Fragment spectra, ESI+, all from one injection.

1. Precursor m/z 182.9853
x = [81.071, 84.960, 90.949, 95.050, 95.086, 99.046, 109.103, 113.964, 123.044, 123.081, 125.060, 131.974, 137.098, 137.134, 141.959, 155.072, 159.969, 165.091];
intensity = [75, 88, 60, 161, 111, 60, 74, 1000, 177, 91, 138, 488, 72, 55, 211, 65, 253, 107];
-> Probably not a sample metabolite as such: iron adduct ion, FeC5H7N2O2+. This scan alone may not settle the call. (p = 0.92). tR 4.2 min.

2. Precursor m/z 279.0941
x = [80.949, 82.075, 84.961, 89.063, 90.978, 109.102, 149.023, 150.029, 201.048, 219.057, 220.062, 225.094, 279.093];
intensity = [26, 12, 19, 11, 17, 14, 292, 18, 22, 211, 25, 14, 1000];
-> Composition C18H16OP+; not identified further. This scan alone may not settle the call. tR 4.2 min.

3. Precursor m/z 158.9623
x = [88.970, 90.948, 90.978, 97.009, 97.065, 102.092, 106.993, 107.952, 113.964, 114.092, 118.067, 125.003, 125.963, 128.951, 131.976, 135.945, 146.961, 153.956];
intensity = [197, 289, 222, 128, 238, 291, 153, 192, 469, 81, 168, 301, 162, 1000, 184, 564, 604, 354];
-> Likely inorganic or metal-containing ion. (p = 0.80). tR 4.2 min.

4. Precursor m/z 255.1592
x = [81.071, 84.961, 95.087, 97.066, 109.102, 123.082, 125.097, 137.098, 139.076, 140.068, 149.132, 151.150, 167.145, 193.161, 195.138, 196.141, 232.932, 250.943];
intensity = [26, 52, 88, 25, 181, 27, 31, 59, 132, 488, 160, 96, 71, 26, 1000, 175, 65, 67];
ann = ["", "", "", "", "C8H13+", "", "", "", "C8H11O2+", "", "C11H17+", "", "", "", "C12H19O2+ (loss of C2H4O2)", "", "", ""]
-> Likely formula C14H22O4 ([M+H]+, ion C14H23O4+). (p = 0.71). tR 4.2 min.

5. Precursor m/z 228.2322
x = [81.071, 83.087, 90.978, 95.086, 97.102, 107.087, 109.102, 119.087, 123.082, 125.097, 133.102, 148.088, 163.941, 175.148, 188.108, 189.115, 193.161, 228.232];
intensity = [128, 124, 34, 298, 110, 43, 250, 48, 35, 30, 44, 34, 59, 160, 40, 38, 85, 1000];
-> Best ion formula, uncertain: C14H30NO+. tR 4.2 min.

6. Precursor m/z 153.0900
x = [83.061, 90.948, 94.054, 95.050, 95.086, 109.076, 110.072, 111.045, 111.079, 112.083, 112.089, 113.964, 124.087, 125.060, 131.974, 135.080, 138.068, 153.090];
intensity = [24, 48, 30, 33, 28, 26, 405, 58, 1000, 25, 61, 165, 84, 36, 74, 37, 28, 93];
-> Losses from the precursor: C2H2O to 111.079. Fragments with one fitting formula: 124.087 C6H10N3+, 111.045 C6H7O2+, 110.072 C5H8N3+. Commonly read as 110.072 (histidine immonium), though other structures fit. tR 4.3 min.

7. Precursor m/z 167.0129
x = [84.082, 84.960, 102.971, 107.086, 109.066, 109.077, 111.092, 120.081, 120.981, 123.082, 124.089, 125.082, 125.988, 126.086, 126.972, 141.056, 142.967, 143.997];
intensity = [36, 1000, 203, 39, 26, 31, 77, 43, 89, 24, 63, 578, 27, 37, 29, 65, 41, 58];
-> Likely inorganic or metal-containing ion. (p = 0.80). tR 4.4 min.

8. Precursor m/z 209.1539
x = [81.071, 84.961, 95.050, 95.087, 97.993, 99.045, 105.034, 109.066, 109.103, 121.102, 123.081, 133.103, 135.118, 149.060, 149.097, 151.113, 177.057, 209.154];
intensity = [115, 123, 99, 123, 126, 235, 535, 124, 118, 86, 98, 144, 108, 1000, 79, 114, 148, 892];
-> Composition C13H21O2+; not identified further. This scan alone may not settle the call. tR 4.5 min.

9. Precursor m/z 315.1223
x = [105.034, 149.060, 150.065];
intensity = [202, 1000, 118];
ann = ["C7H5O+", "C9H9O2+", ""]
-> [M+H]+ of C18H18O5; probably Diethylene glycol dibenzoate, O=C(OCCOCCOC(=O)c1ccccc1)c1ccccc1 or a near isomer. (p = 0.89). tR 4.6 min.
Candidates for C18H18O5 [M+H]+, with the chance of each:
- Diethylene glycol dibenzoate, O=C(OCCOCCOC(=O)c1ccccc1)c1ccccc1 (0.42)
- something else (0.58)

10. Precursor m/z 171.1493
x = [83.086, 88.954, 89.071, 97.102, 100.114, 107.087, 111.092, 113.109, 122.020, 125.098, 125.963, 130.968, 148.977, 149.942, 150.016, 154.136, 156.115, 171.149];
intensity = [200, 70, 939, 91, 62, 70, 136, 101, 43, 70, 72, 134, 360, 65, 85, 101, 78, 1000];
ann = ["C6H11+ (loss of C3H8N2O)", "", "C3H9N2O+ (loss of C6H10)", "", "", "", "C6H11N2+ (loss of C3H8O)", "", "", "", "", "", "", "", "", "", "", "C9H19N2O+ precursor"]
-> Likely formula C9H18N2O ([M+H]+, ion C9H19N2O+). (p = 0.90). tR 4.6 min.
Candidates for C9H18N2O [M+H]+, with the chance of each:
- 1-Cyclohexyl-3-ethylurea, CCNC(=O)NC1CCCCC1 (0.13)
- something else (0.87)

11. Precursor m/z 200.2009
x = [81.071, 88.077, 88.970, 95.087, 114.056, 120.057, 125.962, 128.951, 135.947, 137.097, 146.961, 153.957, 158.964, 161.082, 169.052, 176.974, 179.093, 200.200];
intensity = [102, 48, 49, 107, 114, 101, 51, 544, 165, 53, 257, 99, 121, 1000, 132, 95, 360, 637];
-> Best ion formula, uncertain: C12H26NO+. This spectrum alone may not be enough to confirm it. Some main peaks are unassigned, so the spectrum may be mixed. tR 4.7 min.

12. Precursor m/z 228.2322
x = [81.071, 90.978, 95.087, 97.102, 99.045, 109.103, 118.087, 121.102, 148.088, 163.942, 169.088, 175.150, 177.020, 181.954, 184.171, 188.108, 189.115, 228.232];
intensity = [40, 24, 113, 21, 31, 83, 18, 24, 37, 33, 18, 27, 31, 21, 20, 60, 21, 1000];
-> Best ion formula, uncertain: C14H30NO+. tR 4.7 min.

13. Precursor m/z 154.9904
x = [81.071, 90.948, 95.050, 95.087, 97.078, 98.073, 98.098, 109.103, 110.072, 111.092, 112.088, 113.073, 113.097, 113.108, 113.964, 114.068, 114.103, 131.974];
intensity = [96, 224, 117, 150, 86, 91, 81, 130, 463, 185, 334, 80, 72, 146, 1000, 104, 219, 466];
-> Probably not a sample metabolite as such: iron adduct ion, FeC4H7N2O+. This scan alone may not settle the call. (p = 0.93). tR 4.8 min.

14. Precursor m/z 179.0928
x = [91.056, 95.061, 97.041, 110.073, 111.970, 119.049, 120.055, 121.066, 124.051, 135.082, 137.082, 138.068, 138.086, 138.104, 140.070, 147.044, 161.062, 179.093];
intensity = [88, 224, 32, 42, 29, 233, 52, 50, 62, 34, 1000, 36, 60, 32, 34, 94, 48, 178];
ann = ["", "C5H7N2+ (loss of C3H4N2O)", "", "", "", "", "", "", "C5H6N3O+ (loss of C3H5N)", "", "C6H9N4+ (loss of C2H2O)", "", "", "", "", "", "", "C8H11N4O+ precursor"]
-> Best ion formula, uncertain: C8H11N4O+. (p = 0.80). tR 4.8 min.

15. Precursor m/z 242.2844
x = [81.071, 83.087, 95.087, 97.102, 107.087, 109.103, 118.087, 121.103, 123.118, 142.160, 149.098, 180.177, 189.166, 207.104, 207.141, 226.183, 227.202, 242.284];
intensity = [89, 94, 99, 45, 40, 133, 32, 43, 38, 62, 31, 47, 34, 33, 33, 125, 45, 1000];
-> Best ion formula, uncertain: C16H36N+. tR 4.9 min.

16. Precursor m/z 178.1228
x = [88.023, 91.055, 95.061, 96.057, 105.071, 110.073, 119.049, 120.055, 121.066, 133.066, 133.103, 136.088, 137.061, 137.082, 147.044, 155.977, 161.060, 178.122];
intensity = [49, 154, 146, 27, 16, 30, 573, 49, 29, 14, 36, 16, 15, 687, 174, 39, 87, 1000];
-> Composition C11H16NO+; not identified further. This scan alone may not settle the call. tR 4.9 min.

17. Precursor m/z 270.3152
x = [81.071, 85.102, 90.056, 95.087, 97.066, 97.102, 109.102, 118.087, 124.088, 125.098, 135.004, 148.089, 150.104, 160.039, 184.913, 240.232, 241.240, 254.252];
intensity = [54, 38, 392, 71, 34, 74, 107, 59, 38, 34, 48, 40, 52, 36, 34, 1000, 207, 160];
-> Composition C18H40N+; not identified further. This scan alone may not settle the call. Some main peaks are unassigned, so the spectrum may be mixed. tR 5.0 min.

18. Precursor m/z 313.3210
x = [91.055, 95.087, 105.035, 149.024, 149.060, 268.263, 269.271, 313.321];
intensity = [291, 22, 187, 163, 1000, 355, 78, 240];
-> Best ion formula, uncertain: C19H41N2O+. Some main peaks are unassigned, so the spectrum may be mixed. tR 5.0 min.

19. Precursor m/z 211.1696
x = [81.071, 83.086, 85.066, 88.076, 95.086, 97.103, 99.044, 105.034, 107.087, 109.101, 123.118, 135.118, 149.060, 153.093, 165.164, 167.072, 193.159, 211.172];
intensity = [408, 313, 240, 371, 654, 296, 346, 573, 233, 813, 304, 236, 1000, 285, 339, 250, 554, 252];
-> Composition C13H23O2+; not identified further. This scan alone may not settle the call. tR 5.0 min.

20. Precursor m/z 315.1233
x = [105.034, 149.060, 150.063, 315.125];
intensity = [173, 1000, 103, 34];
ann = ["C7H5O+", "C9H9O2+", "", "C18H19O5+ precursor"]
-> [M+H]+ of C18H18O5; probably Diethylene glycol dibenzoate, O=C(OCCOCCOC(=O)c1ccccc1)c1ccccc1 or a near isomer. (p = 0.89). tR 5.0 min.
Candidates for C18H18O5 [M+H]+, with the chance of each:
- Diethylene glycol dibenzoate, O=C(OCCOCCOC(=O)c1ccccc1)c1ccccc1 (0.42)
- something else (0.58)

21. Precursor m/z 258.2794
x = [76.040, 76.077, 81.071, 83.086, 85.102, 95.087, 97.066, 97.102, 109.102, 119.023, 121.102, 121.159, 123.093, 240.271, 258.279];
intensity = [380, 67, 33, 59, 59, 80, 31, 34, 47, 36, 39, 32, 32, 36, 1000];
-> Best ion formula, uncertain: C16H36NO+. This scan alone may not settle the call. tR 5.0 min.

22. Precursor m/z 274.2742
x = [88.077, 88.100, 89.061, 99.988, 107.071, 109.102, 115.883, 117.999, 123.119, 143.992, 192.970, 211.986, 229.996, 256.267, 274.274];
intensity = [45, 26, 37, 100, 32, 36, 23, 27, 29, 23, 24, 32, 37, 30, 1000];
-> Best ion formula, uncertain: C16H36NO2+. tR 5.1 min.

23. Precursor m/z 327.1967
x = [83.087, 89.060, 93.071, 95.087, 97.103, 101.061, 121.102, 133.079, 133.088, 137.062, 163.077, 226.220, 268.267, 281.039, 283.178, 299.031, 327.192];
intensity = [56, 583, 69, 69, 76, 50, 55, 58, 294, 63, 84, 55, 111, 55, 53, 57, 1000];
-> Fragments with one fitting formula: 121.102 C9H13+, 93.071 C7H9+, 89.060 C4H9O2+. Commonly read as 89.060 (polyethylene glycol unit), though other structures fit. tR 5.1 min.

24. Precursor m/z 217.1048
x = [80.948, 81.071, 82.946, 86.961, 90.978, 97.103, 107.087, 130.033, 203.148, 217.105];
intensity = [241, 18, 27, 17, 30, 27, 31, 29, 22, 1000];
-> Likely inorganic or metal-containing ion. (p = 0.80). tR 5.1 min.

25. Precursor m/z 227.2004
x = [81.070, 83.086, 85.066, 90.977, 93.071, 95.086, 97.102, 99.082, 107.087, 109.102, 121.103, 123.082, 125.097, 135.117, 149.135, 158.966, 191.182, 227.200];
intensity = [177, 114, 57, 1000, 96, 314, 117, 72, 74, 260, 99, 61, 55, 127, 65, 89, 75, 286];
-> Composition C14H27O2+; not identified further. This scan alone may not settle the call. tR 5.1 min.

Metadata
Listed for the study as a whole: Homo sapiens, environmental samples
Instrument: Orbitrap (Q-Exactive)
Study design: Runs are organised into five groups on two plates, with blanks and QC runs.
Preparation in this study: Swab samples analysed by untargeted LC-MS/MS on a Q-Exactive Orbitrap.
Run details: material: swab
Accession: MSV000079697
